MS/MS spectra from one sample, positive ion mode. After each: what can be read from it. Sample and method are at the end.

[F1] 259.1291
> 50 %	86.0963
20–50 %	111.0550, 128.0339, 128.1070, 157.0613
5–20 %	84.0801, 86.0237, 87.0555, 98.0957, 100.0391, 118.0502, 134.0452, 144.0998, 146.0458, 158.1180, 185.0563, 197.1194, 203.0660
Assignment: Best ion formula, uncertain: C11H19N2O5+. RT = 0.6 min.
Peak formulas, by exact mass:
- 84.0801 C5H10N+
- 86.0237 C3H4NO2+
- 86.0963 C5H12N+
- 87.0555 C3H7N2O+
- 98.0957 C6H12N+
- 100.0391 C4H6NO2+
- 111.0550 C5H7N2O+
- 118.0502 C4H8NO3+
- 128.0339 C5H6NO3+
- 128.1070 C7H14NO+
- 134.0452 C4H8NO4+
- 146.0458 C5H8NO4+
- 157.0613 C6H9N2O3+
- 158.1180 C8H16NO2+
- 185.0563 C7H9N2O4+ loss of C4H10O
- 203.0660 C7H11N2O5+ loss of C4H8

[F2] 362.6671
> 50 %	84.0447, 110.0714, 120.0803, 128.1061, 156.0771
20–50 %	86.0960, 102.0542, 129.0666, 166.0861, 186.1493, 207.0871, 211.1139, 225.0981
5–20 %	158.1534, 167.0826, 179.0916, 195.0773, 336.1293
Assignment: Low-mass fragments fit 102.0542 C4H8NO2+, 86.0960 C5H12N+. Commonly read as 86.0960 (leucine or isoleucine immonium), though other structures fit. Formula: undetermined. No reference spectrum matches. RT = 0.7 min

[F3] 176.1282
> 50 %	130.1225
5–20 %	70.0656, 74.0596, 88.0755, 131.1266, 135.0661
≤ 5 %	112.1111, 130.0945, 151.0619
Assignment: Tentatively 2-(2-hydroxyethylamino)-4-methylpentanoic acid, CC(C)CC(NCCO)C(=O)O or a related isomer (C8H17NO3, [M+H]+). Likely class: Carboxylic acids and derivatives. RT = 0.5 min.
Peak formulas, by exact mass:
- 70.0656 C4H8N+
- 74.0596 C3H8NO+
- 88.0755 C4H10NO+ loss of C4H8O2
- 130.1225 C7H16NO+ loss of CH2O2
Candidates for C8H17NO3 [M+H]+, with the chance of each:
- 2-(2-hydroxyethylamino)-4-methylpentanoic acid, CC(C)CC(NCCO)C(=O)O (56%)
- other (44%)

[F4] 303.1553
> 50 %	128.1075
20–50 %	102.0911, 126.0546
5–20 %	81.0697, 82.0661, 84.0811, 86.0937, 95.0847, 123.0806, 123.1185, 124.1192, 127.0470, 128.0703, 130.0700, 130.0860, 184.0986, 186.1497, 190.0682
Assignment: Best ion formula, uncertain: C13H23N2O6+. RT = 0.8 min.
Peak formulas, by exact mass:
- 81.0697 C6H9+
- 82.0661 C5H8N+
- 84.0811 C5H10N+
- 95.0847 C7H11+
- 102.0911 C5H12NO+
- 123.1185 C9H15+
- 126.0546 C6H8NO2+
- 128.0703 C6H10NO2+
- 128.1075 C7H14NO+
- 130.0860 C6H12NO2+
- 184.0986 C9H14NO3+
- 186.1497 C10H20NO2+

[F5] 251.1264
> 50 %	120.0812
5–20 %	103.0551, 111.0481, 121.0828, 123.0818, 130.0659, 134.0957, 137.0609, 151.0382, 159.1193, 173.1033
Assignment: Formula: undetermined. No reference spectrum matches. RT = 2.1 min

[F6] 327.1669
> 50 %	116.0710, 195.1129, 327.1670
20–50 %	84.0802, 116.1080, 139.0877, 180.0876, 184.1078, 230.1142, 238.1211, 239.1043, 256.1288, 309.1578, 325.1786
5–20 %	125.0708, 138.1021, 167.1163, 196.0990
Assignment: C14H23N4O5+; most likely C14H22N4O5 as [M+H]+. No structure assigned. RT = 0.8 min.
Peak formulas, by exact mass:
- 84.0802 C5H10N+
- 116.0710 C5H10NO2+
- 116.1080 C6H14NO+
- 125.0708 C6H9N2O+
- 138.1021 C7H12N3+
- 139.0877 C7H11N2O+
- 167.1163 C9H15N2O+
- 180.0876 C6H14NO5+
- 184.1078 C8H14N3O2+
- 195.1129 C10H15N2O2+
- 230.1142 C9H16N3O4+ loss of C5H7NO
- 239.1043 C11H15N2O4+ loss of C3H8N2O
- 256.1288 C11H18N3O4+ loss of C3H5NO
- 309.1578 C14H21N4O4+ loss of H2O
- 327.1670 C14H23N4O5+ (precursor)
Candidates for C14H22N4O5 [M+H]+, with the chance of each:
- Pro-Asn-Pro, NC(=O)CC(NC(=O)C1CCCN1)C(=O)N1CCCC1C(=O)O (5%)
- Asn-Pro-Pro, NC(=O)CC(N)C(=O)N1CCCC1C(=O)N1CCCC1C(=O)O (5%)
- other (90%)

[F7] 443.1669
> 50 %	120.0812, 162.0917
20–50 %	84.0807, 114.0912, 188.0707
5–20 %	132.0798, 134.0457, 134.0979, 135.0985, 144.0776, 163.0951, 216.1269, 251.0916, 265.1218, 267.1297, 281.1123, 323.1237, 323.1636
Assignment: Losses from the precursor: C6H10O5 to 281.1123. Low-mass fragments fit 84.0807 C5H10N+. Commonly read as 84.0807 (lysine or pipecolate immonium), though other structures fit. Tentative formulas, best first: C19H27N2O10+ (score 0.09, explains 96%). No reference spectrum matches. RT = 1.1 min

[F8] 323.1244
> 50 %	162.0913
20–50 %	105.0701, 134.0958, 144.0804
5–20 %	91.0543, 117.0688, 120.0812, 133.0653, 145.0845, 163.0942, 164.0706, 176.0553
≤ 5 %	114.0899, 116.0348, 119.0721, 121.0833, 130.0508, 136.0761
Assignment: Best ion formula, uncertain: C15H19N2O6+. RT = 1.2 min.
Peak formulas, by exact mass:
- 91.0543 C7H7+
- 105.0701 C8H9+
- 114.0899 C6H12NO+
- 117.0688 C9H9+
- 120.0812 C8H10N+
- 133.0653 C9H9O+
- 134.0958 C9H12N+
- 136.0761 C8H10NO+
- 144.0804 C10H10N+
- 162.0913 C10H12NO+
- 164.0706 C9H10NO2+
- 176.0553 C6H10NO5+
Candidates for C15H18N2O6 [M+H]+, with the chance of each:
- O=CC(Cc1ccccc1)NCC(=O)NC(CC(=O)O)C(=O)O (in silico) (12%)
- other (88%)

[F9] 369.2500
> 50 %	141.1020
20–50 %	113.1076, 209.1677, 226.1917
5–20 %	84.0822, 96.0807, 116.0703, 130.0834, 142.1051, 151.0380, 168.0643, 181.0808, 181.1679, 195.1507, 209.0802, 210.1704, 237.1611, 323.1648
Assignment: Low-mass fragments fit 116.0703 C5H10NO2+, 113.1076 C6H13N2+, 84.0822 C5H10N+. Formula: undetermined. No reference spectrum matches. RT = 1.3 min

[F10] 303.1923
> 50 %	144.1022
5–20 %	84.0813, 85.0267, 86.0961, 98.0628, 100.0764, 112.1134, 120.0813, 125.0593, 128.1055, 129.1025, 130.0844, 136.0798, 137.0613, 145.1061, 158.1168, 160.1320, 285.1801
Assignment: Best ion formula, uncertain: C14H27N2O5+. RT = 1.1 min.
Peak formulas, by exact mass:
- 84.0813 C5H10N+
- 85.0267 C4H5O2+
- 86.0961 C5H12N+
- 100.0764 C5H10NO+
- 112.1134 C7H14N+
- 120.0813 C8H10N+
- 125.0593 C7H9O2+
- 128.1055 C7H14NO+
- 129.1025 C6H13N2O+
- 137.0613 C8H9O2+
- 144.1022 C7H14NO2+
- 158.1168 C8H16NO2+
- 160.1320 C8H18NO2+
- 285.1801 C14H25N2O4+ loss of H2O

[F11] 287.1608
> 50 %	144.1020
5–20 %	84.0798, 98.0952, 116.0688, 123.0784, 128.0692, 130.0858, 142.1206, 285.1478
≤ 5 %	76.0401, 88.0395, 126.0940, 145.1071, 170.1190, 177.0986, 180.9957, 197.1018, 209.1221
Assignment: Best ion formula, uncertain: C13H23N2O5+. RT = 1.2 min.
Peak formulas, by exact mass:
- 76.0401 C2H6NO2+
- 84.0798 C5H10N+
- 88.0395 C3H6NO2+
- 98.0952 C6H12N+
- 116.0688 C5H10NO2+
- 128.0692 C6H10NO2+
- 130.0858 C6H12NO2+
- 144.1020 C7H14NO2+
- 170.1190 C9H16NO2+

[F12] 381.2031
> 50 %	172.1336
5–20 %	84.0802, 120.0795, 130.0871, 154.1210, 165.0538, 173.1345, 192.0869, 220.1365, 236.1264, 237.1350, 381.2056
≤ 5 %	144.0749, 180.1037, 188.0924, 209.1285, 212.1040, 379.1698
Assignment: Low-mass fragments fit 84.0802 C5H10N+. Tentative formulas, best first: C19H29N2O6+ (score 0.27, explains 88%). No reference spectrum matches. RT = 1.3 min

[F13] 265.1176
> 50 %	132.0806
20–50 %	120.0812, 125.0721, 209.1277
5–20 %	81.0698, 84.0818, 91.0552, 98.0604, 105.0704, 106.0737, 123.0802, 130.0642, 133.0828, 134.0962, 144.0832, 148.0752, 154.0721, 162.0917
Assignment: Low-mass fragments fit 84.0818 C5H10N+. Tentative formulas, best first: C13H17N2O4+ (score 0.33, explains 92%). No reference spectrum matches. RT = 1.2 min

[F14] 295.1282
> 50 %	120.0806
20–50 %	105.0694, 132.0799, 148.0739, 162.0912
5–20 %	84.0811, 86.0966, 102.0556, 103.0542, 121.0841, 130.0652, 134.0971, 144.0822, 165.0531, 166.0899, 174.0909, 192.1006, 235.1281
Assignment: C14H19N2O5+; most likely C14H18N2O5 as [M+H]+. No structure assigned. RT = 1.2 min.
Peak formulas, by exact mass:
- 84.0811 C5H10N+
- 86.0966 C5H12N+
- 102.0556 C4H8NO2+
- 103.0542 C8H7+
- 105.0694 C8H9+
- 120.0806 C8H10N+
- 130.0652 C9H8N+
- 132.0799 C9H10N+
- 134.0971 C9H12N+
- 144.0822 C10H10N+
- 148.0739 C9H10NO+
- 162.0912 C10H12NO+
- 165.0531 C9H9O3+
- 174.0909 C11H12NO+
- 192.1006 C11H14NO2+

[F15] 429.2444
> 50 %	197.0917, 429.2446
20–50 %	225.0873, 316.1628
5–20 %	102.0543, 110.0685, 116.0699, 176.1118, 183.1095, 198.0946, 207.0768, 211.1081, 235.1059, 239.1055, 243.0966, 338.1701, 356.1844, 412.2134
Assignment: Losses from the precursor: NH3 to 412.2134. Low-mass fragments fit 116.0699 C5H10NO2+, 102.0543 C4H8NO2+. Formula: undetermined. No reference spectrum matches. RT = 1.2 min

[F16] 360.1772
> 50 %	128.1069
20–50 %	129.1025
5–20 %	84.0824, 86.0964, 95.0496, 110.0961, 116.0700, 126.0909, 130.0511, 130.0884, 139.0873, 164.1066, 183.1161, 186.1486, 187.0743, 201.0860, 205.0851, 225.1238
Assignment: C15H26N3O7+; most likely C15H25N3O7 as [M+H]+. No structure assigned. This scan alone may not settle the call. RT = 0.9 min.
Peak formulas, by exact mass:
- 84.0824 C5H10N+
- 86.0964 C5H12N+
- 95.0496 C6H7O+
- 110.0961 C7H12N+
- 116.0700 C5H10NO2+
- 126.0909 C7H12NO+
- 128.1069 C7H14NO+
- 129.1025 C6H13N2O+
- 130.0511 C5H8NO3+
- 139.0873 C7H11N2O+
- 164.1066 C10H14NO+
- 183.1161 C14H15+
- 186.1486 C10H20NO2+
- 187.0743 C12H11O2+
- 201.0860 C8H13N2O4+
- 205.0851 C12H13O3+
- 225.1238 C11H17N2O3+

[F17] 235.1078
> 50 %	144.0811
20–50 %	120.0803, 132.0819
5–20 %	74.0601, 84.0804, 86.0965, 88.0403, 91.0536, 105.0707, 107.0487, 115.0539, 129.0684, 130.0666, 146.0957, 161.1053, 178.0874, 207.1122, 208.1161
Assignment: C12H15N2O3+; most likely C12H14N2O3 as [M+H]+. No structure assigned. RT = 0.8 min.
Peak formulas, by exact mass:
- 74.0601 C3H8NO+
- 84.0804 C5H10N+
- 88.0403 C3H6NO2+
- 91.0536 C7H7+
- 105.0707 C8H9+
- 107.0487 C7H7O+
- 115.0539 C9H7+
- 120.0803 C8H10N+
- 129.0684 C10H9+
- 130.0666 C9H8N+
- 132.0819 C9H10N+
- 144.0811 C10H10N+ loss of C2H5NO3
- 146.0957 C10H12N+ loss of C2H3NO3
- 178.0874 C10H12NO2+ loss of C2H3NO
- 207.1122 C11H15N2O2+ loss of CO

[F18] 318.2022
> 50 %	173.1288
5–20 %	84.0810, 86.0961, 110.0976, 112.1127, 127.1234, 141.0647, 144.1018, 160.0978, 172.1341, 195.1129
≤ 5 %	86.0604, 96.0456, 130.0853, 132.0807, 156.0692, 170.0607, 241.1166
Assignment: Low-mass fragments fit 127.1234 C7H15N2+, 112.1127 C7H14N+, 110.0976 C7H12N+, 86.0961 C5H12N+, 84.0810 C5H10N+. Commonly read as 86.0961 (leucine or isoleucine immonium), though other structures fit. Tentative formulas, best first: C14H28N3O5+ (score 0.31, explains 96%). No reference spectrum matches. RT = 1.0 min

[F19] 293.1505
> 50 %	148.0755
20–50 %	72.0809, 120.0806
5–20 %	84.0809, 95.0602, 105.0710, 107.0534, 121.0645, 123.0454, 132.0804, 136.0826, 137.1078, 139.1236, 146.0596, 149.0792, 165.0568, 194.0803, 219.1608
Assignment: Low-mass fragments fit 139.1236 C8H15N2+, 84.0809 C5H10N+, 72.0809 C4H10N+. Tentative formulas, best first: C15H21N2O4+ (score 0.44, explains 96%). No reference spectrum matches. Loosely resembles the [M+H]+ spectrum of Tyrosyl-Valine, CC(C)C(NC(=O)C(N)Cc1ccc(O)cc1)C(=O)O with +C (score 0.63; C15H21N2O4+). RT = 1.1 min

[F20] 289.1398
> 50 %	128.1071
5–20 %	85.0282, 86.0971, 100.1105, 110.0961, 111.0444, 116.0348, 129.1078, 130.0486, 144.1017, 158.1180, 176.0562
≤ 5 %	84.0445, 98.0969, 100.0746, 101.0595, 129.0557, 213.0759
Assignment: Best ion formula, uncertain: C12H21N2O6+. RT = 0.6 min.
Peak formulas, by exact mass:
- 85.0282 C4H5O2+
- 86.0971 C5H12N+
- 100.1105 C6H14N+
- 110.0961 C7H12N+
- 111.0444 C6H7O2+
- 116.0348 C4H6NO3+
- 128.1071 C7H14NO+
- 129.0557 C6H9O3+
- 130.0486 C5H8NO3+
- 144.1017 C7H14NO2+
- 158.1180 C8H16NO2+
- 176.0562 C6H10NO5+

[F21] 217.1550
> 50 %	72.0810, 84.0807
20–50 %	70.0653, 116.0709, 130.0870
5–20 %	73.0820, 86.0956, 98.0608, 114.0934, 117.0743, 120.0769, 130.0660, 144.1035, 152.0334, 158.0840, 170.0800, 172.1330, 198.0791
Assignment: Best ion formula, uncertain: C10H21N2O3+. RT = 0.5 min.
Peak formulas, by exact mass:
- 70.0653 C4H8N+
- 72.0810 C4H10N+
- 84.0807 C5H10N+
- 86.0956 C5H12N+
- 98.0608 C5H8NO+
- 116.0709 C5H10NO2+
- 130.0870 C6H12NO2+ loss of C4H9NO
- 144.1035 C7H14NO2+ loss of C3H7NO
- 172.1330 C9H18NO2+ loss of CH3NO

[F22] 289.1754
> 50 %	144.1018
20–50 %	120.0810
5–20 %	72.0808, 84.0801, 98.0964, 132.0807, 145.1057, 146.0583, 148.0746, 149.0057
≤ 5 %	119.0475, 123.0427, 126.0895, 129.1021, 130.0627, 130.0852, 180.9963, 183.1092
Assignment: C13H25N2O5+; most likely C13H24N2O5 as [M+H]+. No structure assigned. Likely class: Carboxylic acids and derivatives. This scan alone may not settle the call. RT = 1.1 min.
Peak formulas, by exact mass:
- 72.0808 C4H10N+
- 84.0801 C5H10N+
- 98.0964 C6H12N+
- 120.0810 C8H10N+
- 123.0427 C7H7O2+
- 132.0807 C9H10N+
- 144.1018 C7H14NO2+
- 148.0746 C9H10NO+

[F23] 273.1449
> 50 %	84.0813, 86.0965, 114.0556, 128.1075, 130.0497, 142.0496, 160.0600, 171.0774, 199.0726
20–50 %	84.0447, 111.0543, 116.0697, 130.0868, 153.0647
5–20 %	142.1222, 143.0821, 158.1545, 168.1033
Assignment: Best ion formula, uncertain: C12H21N2O5+. RT = 0.8 min.
Peak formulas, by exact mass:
- 84.0447 C4H6NO+
- 84.0813 C5H10N+
- 86.0965 C5H12N+
- 111.0543 C5H7N2O+
- 114.0556 C5H8NO2+
- 116.0697 C5H10NO2+
- 128.1075 C7H14NO+
- 130.0497 C5H8NO3+
- 130.0868 C6H12NO2+
- 142.0496 C6H8NO3+
- 142.1222 C8H16NO+
- 143.0821 C6H11N2O2+
- 153.0647 C7H9N2O2+
- 158.1545 C9H20NO+
- 160.0600 C6H10NO4+
- 168.1033 C9H14NO2+
- 171.0774 C7H11N2O3+
- 199.0726 C8H11N2O4+ loss of C4H10O

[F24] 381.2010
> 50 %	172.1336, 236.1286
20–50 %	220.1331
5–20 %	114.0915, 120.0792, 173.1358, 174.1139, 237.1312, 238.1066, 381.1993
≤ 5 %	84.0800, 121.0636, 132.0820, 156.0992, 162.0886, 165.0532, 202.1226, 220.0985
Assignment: Tentative formulas, best first: C19H29N2O6+ (score 0.11, explains 92%). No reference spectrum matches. RT = 0.9 min

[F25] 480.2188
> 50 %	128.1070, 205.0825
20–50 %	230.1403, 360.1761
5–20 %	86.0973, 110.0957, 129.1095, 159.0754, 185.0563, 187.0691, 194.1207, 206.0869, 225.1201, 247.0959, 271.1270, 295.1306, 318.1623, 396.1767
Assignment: Losses from the precursor: C6H10O5 to 318.1623. Low-mass fragments fit 86.0973 C5H12N+. Formula: undetermined. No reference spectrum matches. RT = 0.9 min

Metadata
Sample origin: Homo sapiens
Mass spectrometer: maXis
Preparation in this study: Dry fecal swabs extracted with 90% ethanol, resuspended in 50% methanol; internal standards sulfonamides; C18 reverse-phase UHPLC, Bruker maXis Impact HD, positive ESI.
Material: feces (swab extract)
Extract: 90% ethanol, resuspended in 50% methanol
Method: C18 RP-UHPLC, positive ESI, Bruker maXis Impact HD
Dataset: feeding study
